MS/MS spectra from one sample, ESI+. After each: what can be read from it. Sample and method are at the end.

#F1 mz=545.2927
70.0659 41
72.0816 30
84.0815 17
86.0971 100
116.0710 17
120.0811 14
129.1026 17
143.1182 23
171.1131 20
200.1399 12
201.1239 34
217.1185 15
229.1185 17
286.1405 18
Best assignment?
C23H41N6O9+; most likely C23H40N6O9 as [M+H]+. No structure assigned. This scan alone may not settle the call. Elutes at 544 s.
Annotated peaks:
- 70.0659: C4H8N+
- 72.0816: C4H10N+
- 84.0815: C5H10N+
- 86.0971: C5H12N+
- 116.0710: C5H10NO2+
- 120.0811: C8H10N+
- 129.1026: C6H13N2O+
- 143.1182: C7H15N2O+
- 171.1131: C8H15N2O2+
- 200.1399: C9H18N3O2+
- 201.1239: C9H17N2O3+
- 217.1185: C9H17N2O4+
- 229.1185: C10H17N2O4+
- 286.1405: C12H20N3O5+

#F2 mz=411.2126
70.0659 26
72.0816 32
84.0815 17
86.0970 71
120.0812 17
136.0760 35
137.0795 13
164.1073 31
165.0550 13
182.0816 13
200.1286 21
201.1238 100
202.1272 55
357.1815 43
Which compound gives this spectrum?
Mass differences fit 3 H2O to 357.1815. By mass alone: 120.0812 C8H10N+, 86.0970 C5H12N+, 84.0815 C5H10N+, 72.0816 C4H10N+, 70.0659 C4H8N+. Commonly read as 120.0812 (phenylalanine immonium), 86.0970 (leucine or isoleucine immonium), 84.0815 (lysine or pipecolate immonium), though other structures fit. Elutes at 542 s.

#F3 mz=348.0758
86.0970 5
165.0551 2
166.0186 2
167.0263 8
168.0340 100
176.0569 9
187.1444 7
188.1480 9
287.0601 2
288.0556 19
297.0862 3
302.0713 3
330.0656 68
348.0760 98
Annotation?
Formula candidates: C13H18NO8S+, score 0.46. Mass differences fit H2O to 330.0656, C2H4O2 to 288.0556. By mass alone: 86.0970 C5H12N+. Elutes at 542 s.

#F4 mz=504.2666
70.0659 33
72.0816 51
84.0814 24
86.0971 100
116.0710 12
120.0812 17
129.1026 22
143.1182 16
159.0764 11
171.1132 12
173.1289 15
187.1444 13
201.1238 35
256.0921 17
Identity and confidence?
C21H38N5O9+; most likely C21H37N5O9 as [M+H]+. No structure assigned. This scan alone may not settle the call. Elutes at 543 s.
Annotated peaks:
- 70.0659: C4H8N+
- 72.0816: C4H10N+
- 84.0814: C5H10N+
- 86.0971: C5H12N+
- 116.0710: C5H10NO2+
- 120.0812: C8H10N+
- 129.1026: C6H13N2O+
- 143.1182: C7H15N2O+
- 159.0764: C6H11N2O3+
- 171.1132: C8H15N2O2+
- 173.1289: C8H17N2O2+
- 187.1444: C9H19N2O2+
- 201.1238: C9H17N2O3+

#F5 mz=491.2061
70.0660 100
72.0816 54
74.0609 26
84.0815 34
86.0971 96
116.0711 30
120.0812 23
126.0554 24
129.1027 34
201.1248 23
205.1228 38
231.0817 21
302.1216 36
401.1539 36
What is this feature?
By mass alone: 120.0812 C8H10N+, 116.0711 C5H10NO2+, 86.0971 C5H12N+, 84.0815 C5H10N+, 74.0609 C3H8NO+, 72.0816 C4H10N+, 70.0660 C4H8N+. Commonly read as 120.0812 (phenylalanine immonium), 86.0971 (leucine or isoleucine immonium), 84.0815 (lysine or pipecolate immonium), though other structures fit. Elutes at 542 s.

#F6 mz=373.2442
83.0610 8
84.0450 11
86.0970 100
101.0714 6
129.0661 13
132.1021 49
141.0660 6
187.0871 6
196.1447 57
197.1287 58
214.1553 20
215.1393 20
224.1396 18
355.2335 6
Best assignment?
[M+H]+ of C17H32N4O5; a weak lead is Gln-Leu-Ile, CCC(C)C(NC(=O)C(CC(C)C)NC(=O)C(N)CCC(N)=O)C(=O)O or something close to it. Elutes at 542 s.
Candidates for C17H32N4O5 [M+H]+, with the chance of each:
- Gln-Ile-Leu, CCC(C)C(NC(=O)C(N)CCC(N)=O)C(=O)NC(CC(C)C)C(=O)O (0.08)
- Gln-Leu-Ile, CCC(C)C(NC(=O)C(CC(C)C)NC(=O)C(N)CCC(N)=O)C(=O)O (0.05)
- Gln-Leu-Leu, CC(C)CC(NC(=O)C(CC(C)C)NC(=O)C(N)CCC(N)=O)C(=O)O (0.05)
- other (0.82)
Annotated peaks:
- 83.0610: C4H7N2+
- 84.0450: C4H6NO+
- 86.0970: C5H12N+
- 101.0714: C4H9N2O+
- 129.0661: C5H9N2O2+
- 132.1021: C6H14NO2+
- 141.0660: C6H9N2O2+
- 187.0871: C11H11N2O+
- 196.1447: C10H18N3O+
- 197.1287: C10H17N2O2+
- 214.1553: C10H20N3O2+
- 215.1393: C10H19N2O3+
- 224.1396: C11H18N3O2+

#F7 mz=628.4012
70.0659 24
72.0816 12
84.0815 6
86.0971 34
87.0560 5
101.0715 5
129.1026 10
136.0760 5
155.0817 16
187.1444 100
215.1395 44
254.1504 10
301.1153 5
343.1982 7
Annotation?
By mass alone: 86.0971 C5H12N+, 84.0815 C5H10N+, 72.0816 C4H10N+, 70.0659 C4H8N+. Commonly read as 86.0971 (leucine or isoleucine immonium), 70.0659 (proline immonium), though other structures fit. Elutes at 542 s.

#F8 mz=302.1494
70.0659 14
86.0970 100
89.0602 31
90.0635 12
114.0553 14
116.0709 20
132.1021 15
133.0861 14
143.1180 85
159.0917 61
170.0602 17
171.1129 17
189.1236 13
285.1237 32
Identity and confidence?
[M+H]+ of C16H19N3O3; probably trp-pro, NC(Cc1c[nH]c2ccccc12)C(=O)N1CCCC1C(=O)O or a near isomer. Elutes at 542 s.
Candidates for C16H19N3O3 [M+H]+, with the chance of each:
- trp-pro, NC(Cc1c[nH]c2ccccc12)C(=O)N1CCCC1C(=O)O (0.78)
- other (0.22)
Annotated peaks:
- 70.0659: C4H8N+
- 86.0970: C5H12N+
- 114.0553: C5H8NO2+
- 116.0709: C5H10NO2+
- 132.1021: C6H14NO2+
- 143.1180: C7H15N2O+
- 159.0917: C10H11N2+
- 170.0602: C11H8NO+
- 171.1129: C8H15N2O2+
- 285.1237: C16H17N2O3+ loss of NH3

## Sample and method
Source: Mus musculus
Mass spectrometer: Q-Exactive
Study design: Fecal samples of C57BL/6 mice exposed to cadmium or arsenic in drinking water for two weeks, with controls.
Material: feces
Time: 2 weeks exposure
Method: nanoLC Q-Exactive positive DDA
Strain: C57BL/6
Medium: drinking water
Project: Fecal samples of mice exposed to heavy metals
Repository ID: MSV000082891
